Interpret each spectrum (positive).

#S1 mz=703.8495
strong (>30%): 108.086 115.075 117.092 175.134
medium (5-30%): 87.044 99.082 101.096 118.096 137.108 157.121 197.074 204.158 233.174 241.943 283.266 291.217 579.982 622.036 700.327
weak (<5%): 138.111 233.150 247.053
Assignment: Fragments with one fitting formula: 137.108 C8H13N2+, 117.092 C6H13O2+, 101.096 C6H13O+, 87.044 C4H7O2+. RT 576 s.

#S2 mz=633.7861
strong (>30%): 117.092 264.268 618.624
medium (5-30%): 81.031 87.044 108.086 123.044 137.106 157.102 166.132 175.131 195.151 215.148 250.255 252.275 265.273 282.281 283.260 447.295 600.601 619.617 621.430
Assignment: Fragments with one fitting formula: 157.102 C12H13+, 123.044 C7H7O2+, 117.092 C6H13O2+, 87.044 C4H7O2+. RT 591 s.

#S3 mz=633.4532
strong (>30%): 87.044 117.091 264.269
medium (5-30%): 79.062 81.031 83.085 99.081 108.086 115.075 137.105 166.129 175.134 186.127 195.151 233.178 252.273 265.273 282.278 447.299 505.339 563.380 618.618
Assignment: Fragments with one fitting formula: 115.075 C6H11O2+, 99.081 C6H11O+, 87.044 C4H7O2+. RT 593 s.

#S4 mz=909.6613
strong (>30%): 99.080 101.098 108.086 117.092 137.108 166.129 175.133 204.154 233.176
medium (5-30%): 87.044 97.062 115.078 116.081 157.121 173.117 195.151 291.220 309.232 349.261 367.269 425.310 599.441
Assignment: Fragments with one fitting formula: 137.108 C8H13N2+, 117.092 C6H13O2+, 99.080 C6H11O+, 87.044 C4H7O2+. RT 573 s.

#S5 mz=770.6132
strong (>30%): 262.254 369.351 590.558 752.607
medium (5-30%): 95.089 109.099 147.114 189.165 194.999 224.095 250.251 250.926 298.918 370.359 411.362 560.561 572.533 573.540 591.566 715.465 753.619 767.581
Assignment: Ion formula probably C44H84NO9+. RT 574 s.

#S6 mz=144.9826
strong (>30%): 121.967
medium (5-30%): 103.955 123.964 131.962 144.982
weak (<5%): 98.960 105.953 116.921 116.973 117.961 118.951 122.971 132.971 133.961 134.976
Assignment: Likely inorganic or metal-containing ion. This scan alone may not settle the call. Estimated probability 0.73. RT 600 s.

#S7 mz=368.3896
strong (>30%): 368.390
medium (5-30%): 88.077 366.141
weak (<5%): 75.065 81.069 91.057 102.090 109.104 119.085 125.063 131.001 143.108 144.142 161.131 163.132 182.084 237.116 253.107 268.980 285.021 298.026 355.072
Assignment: Ion formula probably C24H50NO+. The call may need more than this one scan. RT 567 s.

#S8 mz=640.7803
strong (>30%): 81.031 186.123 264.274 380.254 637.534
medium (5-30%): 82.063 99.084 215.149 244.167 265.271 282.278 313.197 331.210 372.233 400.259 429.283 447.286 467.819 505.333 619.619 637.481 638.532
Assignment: No confident match or formula. RT 601 s.

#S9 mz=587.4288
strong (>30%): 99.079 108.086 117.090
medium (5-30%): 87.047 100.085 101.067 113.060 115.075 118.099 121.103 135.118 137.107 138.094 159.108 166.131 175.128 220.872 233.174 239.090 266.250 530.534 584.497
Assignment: Fragments with one fitting formula: 137.107 C8H13N2+, 113.060 C6H9O2+. RT 568 s.

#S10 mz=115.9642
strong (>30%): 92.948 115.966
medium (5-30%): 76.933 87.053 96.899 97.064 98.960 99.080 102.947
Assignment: Likely inorganic or metal-containing ion. Estimated probability 0.80. RT 596 s.

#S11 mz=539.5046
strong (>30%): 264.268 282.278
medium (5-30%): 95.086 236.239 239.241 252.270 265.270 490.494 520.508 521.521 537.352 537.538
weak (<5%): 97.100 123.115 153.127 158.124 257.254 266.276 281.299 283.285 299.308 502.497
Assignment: Composition C34H67O4+; not identified further. This scan alone may not settle the call. Some main peaks are unassigned, so the spectrum may be mixed. RT 590 s.

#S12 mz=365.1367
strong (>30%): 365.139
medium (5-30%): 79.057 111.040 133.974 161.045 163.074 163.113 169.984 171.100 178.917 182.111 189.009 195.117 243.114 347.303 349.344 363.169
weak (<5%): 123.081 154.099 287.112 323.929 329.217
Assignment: Fragments with one fitting formula: 123.081 C8H11O+. RT 591 s.

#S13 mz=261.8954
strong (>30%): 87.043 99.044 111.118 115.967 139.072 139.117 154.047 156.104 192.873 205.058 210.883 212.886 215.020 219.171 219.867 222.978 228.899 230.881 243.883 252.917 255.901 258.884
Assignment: Likely inorganic or metal-containing ion. Estimated probability 0.65. RT 569 s.

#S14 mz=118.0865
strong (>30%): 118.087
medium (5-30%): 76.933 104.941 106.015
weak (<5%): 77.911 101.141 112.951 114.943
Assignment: Ion formula probably C5H12NO2+. RT 601 s.

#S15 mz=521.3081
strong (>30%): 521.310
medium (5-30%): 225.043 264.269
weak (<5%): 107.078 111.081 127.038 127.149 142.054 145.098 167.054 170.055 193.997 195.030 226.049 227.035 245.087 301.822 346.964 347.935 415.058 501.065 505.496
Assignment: Likely siloxane background ion. This scan alone may not settle the call. Estimated probability 0.88. RT 588 s.

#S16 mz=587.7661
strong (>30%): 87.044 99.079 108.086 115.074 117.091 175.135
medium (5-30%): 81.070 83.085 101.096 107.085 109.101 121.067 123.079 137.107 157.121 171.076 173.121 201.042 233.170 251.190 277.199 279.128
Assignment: Fragments with one fitting formula: 171.076 C7H11N2O3+, 137.107 C8H13N2+, 109.101 C8H13+, 107.085 C8H11+, 101.096 C6H13O+, 87.044 C4H7O2+, 83.085 C6H11+, 81.070 C6H9+. RT 566 s.

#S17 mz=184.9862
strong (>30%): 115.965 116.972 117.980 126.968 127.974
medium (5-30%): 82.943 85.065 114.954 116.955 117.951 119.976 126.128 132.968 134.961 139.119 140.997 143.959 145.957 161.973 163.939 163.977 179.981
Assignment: Likely inorganic or metal-containing ion. Estimated probability 0.65. RT 601 s.

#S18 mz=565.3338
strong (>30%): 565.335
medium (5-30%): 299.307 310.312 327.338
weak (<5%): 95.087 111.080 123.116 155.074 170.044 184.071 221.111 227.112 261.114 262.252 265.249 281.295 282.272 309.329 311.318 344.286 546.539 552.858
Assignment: Fragments with one fitting formula: 123.116 C9H15+. RT 584 s.

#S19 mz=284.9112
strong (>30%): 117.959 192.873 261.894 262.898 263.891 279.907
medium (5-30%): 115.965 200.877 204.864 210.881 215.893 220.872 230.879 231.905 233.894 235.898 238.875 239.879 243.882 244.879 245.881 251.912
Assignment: Likely inorganic or metal-containing ion. Estimated probability 0.65. RT 591 s.

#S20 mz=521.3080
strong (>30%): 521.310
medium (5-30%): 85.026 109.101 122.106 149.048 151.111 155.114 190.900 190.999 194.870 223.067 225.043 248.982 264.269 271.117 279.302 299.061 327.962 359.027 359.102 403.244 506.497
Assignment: Likely siloxane background ion. This scan alone may not settle the call. Estimated probability 0.93. RT 567 s.

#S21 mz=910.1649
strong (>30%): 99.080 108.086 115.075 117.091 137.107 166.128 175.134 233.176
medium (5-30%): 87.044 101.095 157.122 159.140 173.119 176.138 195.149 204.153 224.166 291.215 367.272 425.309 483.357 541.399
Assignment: Fragments with one fitting formula: 99.080 C6H11O+, 87.044 C4H7O2+. RT 574 s.

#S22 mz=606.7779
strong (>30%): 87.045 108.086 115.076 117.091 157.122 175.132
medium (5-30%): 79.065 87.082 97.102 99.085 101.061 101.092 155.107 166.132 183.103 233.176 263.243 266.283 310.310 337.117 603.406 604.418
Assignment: Fragments with one fitting formula: 117.091 C6H13O2+, 115.076 C6H11O2+, 87.045 C4H7O2+. RT 575 s.

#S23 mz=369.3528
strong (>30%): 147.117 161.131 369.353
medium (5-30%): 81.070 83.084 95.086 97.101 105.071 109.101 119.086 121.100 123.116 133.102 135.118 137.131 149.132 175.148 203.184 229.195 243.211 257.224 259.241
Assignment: Tentatively Cholesterol, CC(C)CCCC(C)C1CCC2C3CC=C4CC(O)CCC4(C)C3CCC12C (C27H46O, [M+H-H2O]+). RT 570 s.

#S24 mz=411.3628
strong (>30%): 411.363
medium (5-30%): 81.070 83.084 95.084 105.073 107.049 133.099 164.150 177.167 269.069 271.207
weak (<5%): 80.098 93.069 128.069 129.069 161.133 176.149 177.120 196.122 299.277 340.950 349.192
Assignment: Ion formula probably C29H47O+. RT 581 s.

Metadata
Organism: Homo sapiens
Instrument: maXis
Extract: ethanol extraction
Material: stool
Recent antibiotic use: <1 month
Data set: CMI - UVA Fecal Metabolomics 10.11.2018
